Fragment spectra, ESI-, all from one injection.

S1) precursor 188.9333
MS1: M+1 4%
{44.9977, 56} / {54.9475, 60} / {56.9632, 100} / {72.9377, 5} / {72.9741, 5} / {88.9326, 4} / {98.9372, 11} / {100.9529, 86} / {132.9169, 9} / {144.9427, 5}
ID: Reads as inorganic or metal-containing ion. Confidence 0.80. Observed at 7 s. CE 35.

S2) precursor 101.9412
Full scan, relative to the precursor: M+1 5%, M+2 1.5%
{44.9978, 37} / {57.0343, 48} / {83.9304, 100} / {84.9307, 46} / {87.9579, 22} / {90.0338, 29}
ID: Neutral losses: H2O to 83.9304. Observed at 23 s. CE 35.

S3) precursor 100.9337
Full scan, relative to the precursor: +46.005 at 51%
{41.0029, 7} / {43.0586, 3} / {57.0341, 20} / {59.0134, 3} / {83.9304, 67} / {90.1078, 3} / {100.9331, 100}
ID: Unknown. Observed at 49 s. CE 35.

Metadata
Source: Homo sapiens
MS platform: Thermo Orbitrap Fusion Lumos Tribrid
Treatment: CD19 CAR T cell therapy
Method: reversed-phase negative
Material: bone marrow serum
Clinical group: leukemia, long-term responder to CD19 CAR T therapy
Time: day 28 after CAR T infusion
Sample metadata: outcome: Long-term responders
Data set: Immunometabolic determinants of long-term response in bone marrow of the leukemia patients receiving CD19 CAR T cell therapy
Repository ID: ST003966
